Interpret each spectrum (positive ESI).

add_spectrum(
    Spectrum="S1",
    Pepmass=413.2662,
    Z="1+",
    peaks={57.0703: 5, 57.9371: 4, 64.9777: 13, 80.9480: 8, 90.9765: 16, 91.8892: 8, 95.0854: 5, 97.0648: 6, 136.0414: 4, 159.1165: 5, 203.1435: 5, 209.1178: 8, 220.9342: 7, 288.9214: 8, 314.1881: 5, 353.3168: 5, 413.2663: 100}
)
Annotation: Best ion formula, uncertain: C24H38NaO4+. This scan alone may not settle the call. tR 270 s.

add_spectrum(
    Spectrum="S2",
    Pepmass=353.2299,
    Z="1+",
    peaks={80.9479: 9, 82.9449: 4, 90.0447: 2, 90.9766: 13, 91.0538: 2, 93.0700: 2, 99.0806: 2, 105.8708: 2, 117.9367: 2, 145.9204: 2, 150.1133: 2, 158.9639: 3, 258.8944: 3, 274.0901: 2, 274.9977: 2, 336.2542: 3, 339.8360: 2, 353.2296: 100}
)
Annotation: Best ion formula, uncertain: C18H34NaO5+. This scan alone may not settle the call. tR 266 s.

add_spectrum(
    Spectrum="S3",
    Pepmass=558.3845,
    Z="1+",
    peaks={89.0597: (13, "C4H9O2+"), 133.0861: (7, "C6H13O3+"), 171.1379: (100, "C10H19O2+"), 172.1412: 12}
)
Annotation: [M+NH4]+ of C26H52O11, probably CCCCCCCC(=O)OCCOCCOCCOCCOCCOCCOCCOCCOCCO. Likely class: Fatty Acyls. Confidence 0.74. tR 272 s.
Ranked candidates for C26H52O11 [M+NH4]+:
  74% CCCCCCCC(=O)OCCOCCOCCOCCOCCOCCOCCOCCOCCO
  5% CCCCC(CC)C(=O)OCCOCCOCCOCCOCCOCCOCCOCCOCCO
  21% something else

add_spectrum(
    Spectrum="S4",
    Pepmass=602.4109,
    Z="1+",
    peaks={89.0597: (15, "C4H9O2+"), 133.0861: (7, "C6H13O3+"), 171.1379: (100, "C10H19O2+"), 172.1412: 11}
)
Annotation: [M+NH4]+ of C28H56O12; best candidate, uncertain: CCCCCCCC(=O)OCCOCCOCCOCCOCCOCCOCCOCCOCCOCCO. This scan alone may not settle the call. Confidence 0.61. tR 272 s.
Ranked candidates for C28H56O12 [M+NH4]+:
  61% CCCCCCCC(=O)OCCOCCOCCOCCOCCOCCOCCOCCOCCOCCO
  3% CCCCC(CC)C(=O)OCCOCCOCCOCCOCCOCCOCCOCCOCCOCCO
  36% something else

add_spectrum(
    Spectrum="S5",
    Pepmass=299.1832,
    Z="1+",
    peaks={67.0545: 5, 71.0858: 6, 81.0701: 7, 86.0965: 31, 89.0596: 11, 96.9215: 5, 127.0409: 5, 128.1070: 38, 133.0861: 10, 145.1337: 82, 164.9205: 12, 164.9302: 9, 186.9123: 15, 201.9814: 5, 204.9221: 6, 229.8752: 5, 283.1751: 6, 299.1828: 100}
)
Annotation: Low-mass fragments fit 145.1337 C7H17N2O+, 133.0861 C6H13O3+, 128.1070 C7H14NO+, 89.0596 C4H9O2+, 86.0965 C5H12N+, 81.0701 C6H9+, 71.0858 C5H11+, 67.0545 C5H7+. Commonly read as 86.0965 (leucine or isoleucine immonium), though other structures fit. tR 268 s.

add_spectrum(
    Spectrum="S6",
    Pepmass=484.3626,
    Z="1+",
    peaks={80.9478: 6, 81.0701: (7, "C6H9+"), 89.0597: 12, 95.0856: (6, "C7H11+"), 97.0649: (6, "C6H9O+"), 127.9212: 6, 133.1012: (7, "C10H13+"), 147.1167: (12, "C11H15+"), 213.1640: (9, "C16H21+"), 241.1949: (6, "C18H25+"), 254.1996: 7, 255.2094: 7, 305.1989: 7, 367.3004: (6, "C26H39O+"), 413.3048: (100, "C27H41O3+ loss of H9NO3"), 414.3078: 35, 431.3147: (35, "C27H43O4+ loss of 2 H2O + NH3"), 432.3202: 13}
)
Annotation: [M+NH4]+ of C27H46O6; a weak lead is CC(CCCC(CO)C(=O)O)C1CCC2C3C(O)CC4CC(O)CCC4(C)C3CC(O)C12C or something close to it. Likely class: Steroids and steroid derivatives. Confidence 0.65. tR 270 s.
Ranked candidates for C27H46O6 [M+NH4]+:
  10% CC(CCC(O)C(C)C(=O)O)C1CCC2C3C(O)CC4CC(O)CCC4(C)C3CC(O)C12C
  9% CC(CCCC(CO)C(=O)O)C1CCC2C3C(O)CC4CC(O)CCC4(C)C3CC(O)C12C
  8% CC(CC(O)CC(C)C1CCC2C3C(O)CC4CC(O)CCC4(C)C3CC(O)C12C)C(=O)O
  5% COCCOC(=O)CCC(C)C1CCC2C3C(O)CC4CC(O)CCC4(C)C3CC(O)C12C
  4% CC(CCCC(C)C1CCC2C3C(O)C(O)C4CC(O)CCC4(C)C3CC(O)C12C)C(=O)O
  64% something else

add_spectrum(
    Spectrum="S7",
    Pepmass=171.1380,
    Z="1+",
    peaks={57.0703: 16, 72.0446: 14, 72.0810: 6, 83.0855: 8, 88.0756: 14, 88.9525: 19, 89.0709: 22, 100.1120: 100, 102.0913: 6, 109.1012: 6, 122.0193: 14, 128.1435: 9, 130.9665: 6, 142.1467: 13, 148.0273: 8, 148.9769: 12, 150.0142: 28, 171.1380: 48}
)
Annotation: Likely formula C10H18O2 ([M+H]+, ion C10H19O2+). Much of the strong signal is not assigned to this ion. tR 269 s.

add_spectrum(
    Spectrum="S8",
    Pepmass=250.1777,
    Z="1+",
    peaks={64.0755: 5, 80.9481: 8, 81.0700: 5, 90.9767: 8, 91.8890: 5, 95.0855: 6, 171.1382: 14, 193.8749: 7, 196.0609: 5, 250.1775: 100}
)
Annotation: The ion is C13H25NNaO2+. This ion alone may not settle the call. tR 266 s.

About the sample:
Organism: Homo sapiens
Acquired on: Q Exactive
Preparation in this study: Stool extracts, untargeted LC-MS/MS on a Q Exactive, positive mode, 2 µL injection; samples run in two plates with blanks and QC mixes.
Material: stool
Method: positive mode, Q Exactive
Clinical group: schizophrenia
Project: Schizophrenia and aging study
Repository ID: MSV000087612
